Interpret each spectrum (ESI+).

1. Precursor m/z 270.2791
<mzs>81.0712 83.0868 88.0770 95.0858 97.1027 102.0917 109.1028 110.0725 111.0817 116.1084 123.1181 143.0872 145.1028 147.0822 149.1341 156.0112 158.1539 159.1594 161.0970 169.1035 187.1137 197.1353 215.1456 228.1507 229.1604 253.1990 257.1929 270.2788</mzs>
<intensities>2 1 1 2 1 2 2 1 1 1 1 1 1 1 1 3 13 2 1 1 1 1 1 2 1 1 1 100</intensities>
<assignment>"" "" "" "C7H11+" "" "C5H12NO+" "" "" "" "" "C9H15+" "" "" "" "" "" "C9H20NO+" "" "" "" "" "" "" "" "" "" "" "C17H36NO+ (precursor)"</assignment>
ID: C17H36NO+; most likely C17H35NO as [M+H]+. No structure assigned. Confidence 0.88. Retention time: 345 s.
Chance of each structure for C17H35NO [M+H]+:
N-octylnonanamide, CCCCCCCCNC(=O)CCCCCCCC, p=27%
7-methyl-N-octyloctanamide, CCCCCCCCNC(=O)CCCCCC(C)C, p=4%
other, p=69%

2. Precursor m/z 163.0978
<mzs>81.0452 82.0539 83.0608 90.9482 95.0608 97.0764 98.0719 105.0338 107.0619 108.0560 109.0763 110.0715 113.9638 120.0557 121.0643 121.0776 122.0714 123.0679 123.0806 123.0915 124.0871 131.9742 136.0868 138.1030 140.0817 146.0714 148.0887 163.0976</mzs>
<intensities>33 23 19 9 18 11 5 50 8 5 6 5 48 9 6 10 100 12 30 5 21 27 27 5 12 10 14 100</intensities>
<assignment>"C4H5N2+ (C4H6N2 lost)" "" "C4H7N2+ (C4H4N2 lost)" "" "C5H7N2+ (C3H4N2 lost)" "C5H9N2+ (C3H2N2 lost)" "C4H8N3+ (C4H3N lost)" "" "" "C5H6N3+ (C3H5N lost)" "C6H9N2+ (C2H2N2 lost)" "C5H8N3+ (C3H3N lost)" "" "C6H6N3+ (C2H5N lost)" "" "" "C6H8N3+ (C2H3N lost)" "" "" "C7H11N2+ (CN2 lost)" "C6H10N3+ (C2HN lost)" "" "C7H10N3+ (HCN lost)" "" "" "C8H8N3+ (NH3 lost)" "" "C8H11N4+ (precursor)"</assignment>
ID: Composition C8H11N4+; not identified further. This scan alone may not settle the call. Confidence 0.93. Retention time: 344 s.

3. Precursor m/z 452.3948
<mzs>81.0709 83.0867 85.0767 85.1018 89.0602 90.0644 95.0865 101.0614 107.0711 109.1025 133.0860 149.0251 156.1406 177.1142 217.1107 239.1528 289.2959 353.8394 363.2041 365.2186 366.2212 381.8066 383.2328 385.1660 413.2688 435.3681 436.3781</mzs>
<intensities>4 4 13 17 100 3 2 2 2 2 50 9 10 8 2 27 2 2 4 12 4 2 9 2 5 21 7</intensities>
<assignment>"" "" "" "C6H13+" "" "" "" "" "" "" "" "" "" "" "" "" "" "" "" "" "" "" "" "" "" "C24H51O6+ (NH3 lost)" ""</assignment>
ID: [M+NH4]+ of C24H50O6; a weak lead is CCCCCCCCCCCCCCOCCOCCOCCOCCOCCO or something close to it. Likely class: Organooxygen compounds. Confidence 0.54. Retention time: 348 s.
Chance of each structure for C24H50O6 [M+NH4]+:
CCCCCCCCCCCCCCOCCOCCOCCOCCOCCO, p=54%
other, p=46%

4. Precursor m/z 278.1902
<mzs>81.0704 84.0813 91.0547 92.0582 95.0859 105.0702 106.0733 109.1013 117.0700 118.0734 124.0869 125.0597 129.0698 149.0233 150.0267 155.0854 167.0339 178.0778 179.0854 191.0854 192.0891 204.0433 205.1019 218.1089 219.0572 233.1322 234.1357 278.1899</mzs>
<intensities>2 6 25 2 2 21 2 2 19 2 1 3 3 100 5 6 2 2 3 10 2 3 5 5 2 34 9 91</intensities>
<assignment>"" "C5H10N+" "C7H7+" "" "" "C8H9+" "" "" "C9H9+" "" "" "" "" "" "" "C12H11+" "" "" "" "C15H11+ (C5H13N lost)" "" "" "C16H13+ (C4H11N lost)" "" "" "C18H17+ (C2H7N lost)" "" "C20H24N+ (precursor)"</assignment>
ID: Composition C20H24N+; not identified further. Likely class: Dibenzocycloheptenes. Confidence 1.00. Retention time: 343 s.

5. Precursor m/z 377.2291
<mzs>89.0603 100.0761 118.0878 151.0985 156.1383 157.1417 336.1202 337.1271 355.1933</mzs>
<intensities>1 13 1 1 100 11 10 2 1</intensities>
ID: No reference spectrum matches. Formula: undetermined. Low-mass fragments fit 156.1383 C9H18NO+, 100.0761 C5H10NO+. Retention time: 346 s.

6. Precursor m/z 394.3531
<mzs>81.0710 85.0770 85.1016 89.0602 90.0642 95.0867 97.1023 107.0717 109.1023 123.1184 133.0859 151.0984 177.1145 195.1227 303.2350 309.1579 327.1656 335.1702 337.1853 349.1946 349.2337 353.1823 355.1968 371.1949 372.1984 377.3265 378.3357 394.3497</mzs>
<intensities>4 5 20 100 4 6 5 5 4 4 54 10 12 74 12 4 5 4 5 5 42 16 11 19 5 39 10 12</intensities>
<assignment>"C6H9+" "" "C6H13+" "" "" "C7H11+" "C7H13+" "" "" "" "" "" "" "C8H19O5+" "" "" "" "" "" "" "" "" "" "" "" "C21H45O5+ (NH3 lost)" "" "C21H48NO5+ (precursor)"</assignment>
ID: C21H48NO5+; most likely C21H44O5 as [M+NH4]+. No structure assigned. Likely class: Organooxygen compounds. Confidence 0.87. Retention time: 342 s.
Chance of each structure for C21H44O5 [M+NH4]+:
2-[2-[2-(2-tridecoxyethoxy)ethoxy]ethoxy]ethanol, CCCCCCCCCCCCCOCCOCCOCCOCCO, p=19%
other, p=81%

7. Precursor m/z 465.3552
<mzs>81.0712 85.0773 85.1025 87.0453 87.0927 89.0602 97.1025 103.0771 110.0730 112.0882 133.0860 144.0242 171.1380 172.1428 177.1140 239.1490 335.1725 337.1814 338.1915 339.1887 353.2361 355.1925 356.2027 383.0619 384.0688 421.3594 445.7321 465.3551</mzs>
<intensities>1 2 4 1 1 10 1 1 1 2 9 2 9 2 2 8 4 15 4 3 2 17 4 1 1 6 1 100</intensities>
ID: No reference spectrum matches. Formula: undetermined. Low-mass fragments fit 133.0860 C6H13O3+, 89.0602 C4H9O2+. Commonly read as 133.0860 (polyethylene glycol unit), 89.0602 (polyethylene glycol unit), though other structures fit. Retention time: 344 s.

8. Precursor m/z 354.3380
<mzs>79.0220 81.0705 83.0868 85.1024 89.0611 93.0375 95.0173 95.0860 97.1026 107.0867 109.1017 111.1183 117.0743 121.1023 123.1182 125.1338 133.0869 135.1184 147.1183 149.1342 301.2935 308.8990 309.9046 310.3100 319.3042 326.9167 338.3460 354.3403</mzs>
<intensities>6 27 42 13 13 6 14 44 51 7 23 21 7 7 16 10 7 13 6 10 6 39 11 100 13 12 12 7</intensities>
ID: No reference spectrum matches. Formula: undetermined. Low-mass fragments fit 109.1017 C8H13+, 95.0860 C7H11+, 81.0705 C6H9+. Retention time: 344 s.

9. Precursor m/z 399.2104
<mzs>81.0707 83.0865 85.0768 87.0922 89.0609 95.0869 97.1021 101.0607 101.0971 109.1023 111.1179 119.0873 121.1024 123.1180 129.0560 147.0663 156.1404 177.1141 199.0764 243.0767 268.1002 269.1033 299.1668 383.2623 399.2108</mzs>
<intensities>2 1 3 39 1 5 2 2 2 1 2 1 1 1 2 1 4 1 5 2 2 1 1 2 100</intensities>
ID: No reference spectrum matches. Formula: undetermined. Low-mass fragments fit 87.0922 C4H11N2+, 85.0768 C4H9N2+, 81.0707 C6H9+. Retention time: 346 s.

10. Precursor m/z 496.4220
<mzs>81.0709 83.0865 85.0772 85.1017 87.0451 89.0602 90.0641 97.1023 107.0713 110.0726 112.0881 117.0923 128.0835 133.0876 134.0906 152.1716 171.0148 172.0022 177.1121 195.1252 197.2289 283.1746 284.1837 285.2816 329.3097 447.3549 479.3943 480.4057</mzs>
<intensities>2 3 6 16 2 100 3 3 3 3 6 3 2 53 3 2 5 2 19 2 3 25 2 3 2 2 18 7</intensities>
<assignment>"" "" "" "C6H13+" "" "" "" "" "" "" "" "" "" "" "" "" "" "" "" "" "" "" "" "" "" "" "C26H55O7+ (NH3 lost)" ""</assignment>
ID: [M+NH4]+ of C26H54O7; a weak lead is 3,6,9,12,15,18-Hexaoxadotriacontan-1-ol, CCCCCCCCCCCCCCOCCOCCOCCOCCOCCOCCO or something close to it. Likely class: Organooxygen compounds. Confidence 0.58. Retention time: 347 s.
Chance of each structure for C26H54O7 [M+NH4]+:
3,6,9,12,15,18-Hexaoxadotriacontan-1-ol, CCCCCCCCCCCCCCOCCOCCOCCOCCOCCOCCO, p=58%
other, p=42%

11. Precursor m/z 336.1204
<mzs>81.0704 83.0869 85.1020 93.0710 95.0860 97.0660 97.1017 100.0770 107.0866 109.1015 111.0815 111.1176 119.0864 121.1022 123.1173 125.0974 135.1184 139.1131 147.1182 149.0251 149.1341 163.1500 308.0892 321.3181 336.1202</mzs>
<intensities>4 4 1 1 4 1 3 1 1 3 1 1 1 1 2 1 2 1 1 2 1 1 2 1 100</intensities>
<assignment>"C6H9+" "" "C6H13+" "C7H9+" "C7H11+" "C6H9O+" "C7H13+" "" "C8H11+" "C8H13+" "C7H11O+" "C8H15+" "C9H11+" "C9H13+" "C9H15+" "" "" "" "" "" "" "" "C16H15NNaO4+ (C2H4 lost)" "" "C18H19NNaO4+ (precursor)"</assignment>
ID: [M+Na]+ of C18H19NO4, probably Coumarin 314, CCOC(=O)c1cc2cc3c4c(c2oc1=O)CCCN4CCC3. Likely class: Coumarins and derivatives. Another ion of the same compound would help confirm this. Confidence 0.89. Retention time: 349 s.

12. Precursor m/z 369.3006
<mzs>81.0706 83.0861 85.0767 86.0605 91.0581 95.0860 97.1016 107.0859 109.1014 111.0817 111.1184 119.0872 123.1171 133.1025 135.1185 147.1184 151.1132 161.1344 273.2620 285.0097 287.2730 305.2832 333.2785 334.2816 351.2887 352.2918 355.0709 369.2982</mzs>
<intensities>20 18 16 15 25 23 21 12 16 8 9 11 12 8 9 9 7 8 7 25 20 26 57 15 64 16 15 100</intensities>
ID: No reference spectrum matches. Formula: undetermined. Low-mass fragments fit 123.1171 C9H15+, 109.1014 C8H13+, 107.0859 C8H11+, 97.1016 C7H13+, 95.0860 C7H11+, 86.0605 C4H8NO+, 85.0767 C4H9N2+, 83.0861 C6H11+, 81.0706 C6H9+. Retention time: 347 s.

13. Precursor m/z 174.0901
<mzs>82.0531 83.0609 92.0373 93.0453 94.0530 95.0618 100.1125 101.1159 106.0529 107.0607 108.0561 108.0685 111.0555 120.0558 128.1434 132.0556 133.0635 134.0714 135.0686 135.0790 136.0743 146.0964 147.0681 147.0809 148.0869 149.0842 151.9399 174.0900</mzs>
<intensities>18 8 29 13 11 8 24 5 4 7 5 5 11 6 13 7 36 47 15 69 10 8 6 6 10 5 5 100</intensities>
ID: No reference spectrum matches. Formula: undetermined. Precursor loses CO to 146.0964. Low-mass fragments fit 146.0964 C10H12N+, 134.0714 C7H8N3+, 132.0556 C7H6N3+, 120.0558 C6H6N3+, 108.0561 C5H6N3+, 107.0607 C6H7N2+. Retention time: 345 s.

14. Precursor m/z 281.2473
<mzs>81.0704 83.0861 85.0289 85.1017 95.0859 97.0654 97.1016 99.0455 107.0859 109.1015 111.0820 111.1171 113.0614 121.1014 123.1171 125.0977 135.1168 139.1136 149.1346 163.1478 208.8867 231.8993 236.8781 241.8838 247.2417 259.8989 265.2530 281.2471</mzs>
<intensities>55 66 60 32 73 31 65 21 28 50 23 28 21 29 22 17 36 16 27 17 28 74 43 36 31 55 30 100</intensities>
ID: Composition C18H33O2+; not identified further. Retention time: 347 s.

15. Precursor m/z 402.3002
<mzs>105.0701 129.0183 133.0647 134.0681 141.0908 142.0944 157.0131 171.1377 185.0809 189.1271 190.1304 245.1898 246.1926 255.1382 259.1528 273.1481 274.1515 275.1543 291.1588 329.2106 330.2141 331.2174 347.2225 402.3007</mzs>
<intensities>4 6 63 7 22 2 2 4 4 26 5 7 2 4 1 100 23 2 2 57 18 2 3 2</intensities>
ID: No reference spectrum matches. Candidate ion formulas, none certain: C25H40NO3+ 0.85. If right, neutral C25H39NO3, [M+H]+. If C25H40NO3+: assigned ions: 273.1481 C17H21O3+, 245.1898 C17H25O+, 189.1271 C13H17O+, 141.0908 C8H13O2+, 133.0647 C9H9O+. Retention time: 343 s.

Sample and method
Acquired on: Orbitrap (Q-Exactive)
Preparation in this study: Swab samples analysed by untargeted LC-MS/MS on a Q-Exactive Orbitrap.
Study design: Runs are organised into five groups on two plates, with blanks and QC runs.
This injection: run type: pooled QC
